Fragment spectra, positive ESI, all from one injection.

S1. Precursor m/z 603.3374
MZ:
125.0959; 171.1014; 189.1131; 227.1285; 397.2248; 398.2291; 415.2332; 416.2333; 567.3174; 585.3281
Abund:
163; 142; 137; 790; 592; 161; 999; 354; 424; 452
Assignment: Ion formula probably C30H51O12+. RT 5.1 min.
Annotated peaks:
- 585.3281 = C30H49O11+ (H2O lost)
- 567.3174 = C30H47O10+ (2 H2O lost)
- 415.2332 = C21H35O8+
- 227.1285 = C12H19O4+
- 189.1131 = C9H17O4+
- 171.1014 = C9H15O3+
- 125.0959 = C8H13O+

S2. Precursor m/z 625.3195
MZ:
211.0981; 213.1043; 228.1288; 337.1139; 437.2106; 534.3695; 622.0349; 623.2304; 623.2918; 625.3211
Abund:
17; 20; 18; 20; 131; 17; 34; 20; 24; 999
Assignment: Ion formula probably C30H50NaO12+. This scan alone may not settle the call. RT 5.1 min.

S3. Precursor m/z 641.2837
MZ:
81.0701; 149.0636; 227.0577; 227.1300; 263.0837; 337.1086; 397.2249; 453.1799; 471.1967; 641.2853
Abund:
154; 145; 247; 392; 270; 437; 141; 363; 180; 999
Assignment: Low-mass fragments fit 81.0701 C6H9+. No formula scored well. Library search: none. RT 5.1 min.

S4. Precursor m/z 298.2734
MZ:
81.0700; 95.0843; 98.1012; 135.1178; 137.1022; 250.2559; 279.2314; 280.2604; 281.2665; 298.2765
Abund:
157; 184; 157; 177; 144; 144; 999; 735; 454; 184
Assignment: Ion formula probably C18H36NO2+. Some main peaks are unassigned, so the spectrum may be mixed. RT 5.1 min.

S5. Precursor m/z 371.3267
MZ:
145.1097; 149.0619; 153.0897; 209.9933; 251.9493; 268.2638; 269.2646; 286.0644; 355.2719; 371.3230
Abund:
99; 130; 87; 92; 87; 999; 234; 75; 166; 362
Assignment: Ion formula probably C21H43N2O3+. RT 5.1 min.
Annotated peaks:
- 268.2638 = C17H34NO+

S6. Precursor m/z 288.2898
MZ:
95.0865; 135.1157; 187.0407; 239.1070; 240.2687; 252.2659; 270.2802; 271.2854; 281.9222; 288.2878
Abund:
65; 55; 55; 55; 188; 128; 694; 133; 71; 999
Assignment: Losses from the precursor: H2O to 270.2802. Candidate ion formulas, none certain: C17H38NO2+ 0.49. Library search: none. RT 5.1 min.

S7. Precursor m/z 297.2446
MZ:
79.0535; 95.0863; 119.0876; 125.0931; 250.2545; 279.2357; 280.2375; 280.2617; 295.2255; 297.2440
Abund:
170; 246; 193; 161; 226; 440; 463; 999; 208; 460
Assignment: Low-mass fragments fit 95.0863 C7H11+. No formula scored well. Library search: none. RT 5.1 min.

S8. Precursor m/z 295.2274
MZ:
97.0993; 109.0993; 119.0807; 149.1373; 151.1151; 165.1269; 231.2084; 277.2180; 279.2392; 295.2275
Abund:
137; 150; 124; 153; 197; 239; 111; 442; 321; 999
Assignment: Composition C18H31O3+; not identified further. RT 5.2 min.

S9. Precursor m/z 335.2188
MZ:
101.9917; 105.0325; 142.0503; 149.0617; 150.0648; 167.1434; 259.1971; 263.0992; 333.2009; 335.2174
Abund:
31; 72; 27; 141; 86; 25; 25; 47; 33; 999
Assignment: Low-mass fragments fit 167.1434 C11H19O+. No formula scored well. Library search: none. RT 5.2 min.

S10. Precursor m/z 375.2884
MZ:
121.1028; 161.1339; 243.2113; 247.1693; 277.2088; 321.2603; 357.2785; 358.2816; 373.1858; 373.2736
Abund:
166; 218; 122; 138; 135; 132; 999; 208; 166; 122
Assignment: Ion formula probably C24H39O3+. RT 5.2 min.

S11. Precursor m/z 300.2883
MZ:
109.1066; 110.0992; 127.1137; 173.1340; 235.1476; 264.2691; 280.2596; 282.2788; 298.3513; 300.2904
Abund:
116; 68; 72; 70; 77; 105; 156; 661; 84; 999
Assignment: Composition C18H38NO2+; not identified further. This scan alone may not settle the call. RT 5.2 min.
Annotated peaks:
- 300.2904 = precursor
- 282.2788 = C18H36NO+ (H2O lost)
- 264.2691 = C18H34N+ (2 H2O lost)

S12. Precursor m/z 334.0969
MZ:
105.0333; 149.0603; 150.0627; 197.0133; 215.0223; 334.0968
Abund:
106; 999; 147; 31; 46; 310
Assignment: No formula scored well. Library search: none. RT 5.3 min.

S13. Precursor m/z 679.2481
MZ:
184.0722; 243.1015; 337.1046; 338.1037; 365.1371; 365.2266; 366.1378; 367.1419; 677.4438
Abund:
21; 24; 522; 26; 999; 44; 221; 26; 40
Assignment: Candidate ion formulas, none certain: C27H43N4O14S+ 0.14; C33H40N2NaO12+ 0.11. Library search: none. RT 5.3 min.

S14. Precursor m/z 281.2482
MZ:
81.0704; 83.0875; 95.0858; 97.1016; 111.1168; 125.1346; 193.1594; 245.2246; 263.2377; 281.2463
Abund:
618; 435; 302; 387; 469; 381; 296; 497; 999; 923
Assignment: Losses from the precursor: H2O to 263.2377. Low-mass fragments fit 111.1168 C8H15+, 97.1016 C7H13+, 95.0858 C7H11+, 81.0704 C6H9+. No formula scored well. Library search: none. RT 5.3 min.

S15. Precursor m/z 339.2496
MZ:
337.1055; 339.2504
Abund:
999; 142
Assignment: Ion formula probably C18H36NaO4+. This scan alone may not settle the call. Some main peaks are unassigned, so the spectrum may be mixed. RT 5.3 min.

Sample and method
Organism or sample type: Homo sapiens
Instrument: maXis
Study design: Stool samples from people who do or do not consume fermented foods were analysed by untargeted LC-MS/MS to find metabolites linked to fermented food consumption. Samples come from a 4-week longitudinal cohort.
Material: feces
Dataset: Danone fermentation study
